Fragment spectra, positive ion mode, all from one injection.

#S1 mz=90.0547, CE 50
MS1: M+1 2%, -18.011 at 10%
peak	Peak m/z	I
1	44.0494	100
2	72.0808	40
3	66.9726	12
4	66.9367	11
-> Ion C3H8NO2+, likely [M+H]+ of C3H7NO2; structure open. Estimated probability 0.73. Elutes at 3.1 min.
Peak formulas, by exact mass: 44.0494 C2H6N+ (loss of CH2O2)
Chance of each structure for C3H7NO2 [M+H]+: Sarcosine, CNCC(=O)O (26%) | beta-Alanine, NCCC(=O)O (3%) | not listed (71%)

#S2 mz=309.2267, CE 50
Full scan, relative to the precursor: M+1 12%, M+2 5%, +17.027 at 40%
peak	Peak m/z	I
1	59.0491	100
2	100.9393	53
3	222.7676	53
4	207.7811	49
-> Best ion formula, uncertain: C15H33O6+. Much of the strong signal is not assigned to this ion. Elutes at 3.1 min.

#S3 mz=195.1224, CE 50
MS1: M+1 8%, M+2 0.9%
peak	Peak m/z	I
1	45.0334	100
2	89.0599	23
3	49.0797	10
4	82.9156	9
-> Ion C8H19O5+, likely [M+H]+ of C8H18O5; structure open. Estimated probability 0.77. Elutes at 3.1 min.
Peak formulas, by exact mass: 45.0334 C2H5O+ (loss of C6H14O4) | 89.0599 C4H9O2+ (loss of C4H10O3)

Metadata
Instrument: Thermo Orbitrap Exploris 240
Run type: blank
Project: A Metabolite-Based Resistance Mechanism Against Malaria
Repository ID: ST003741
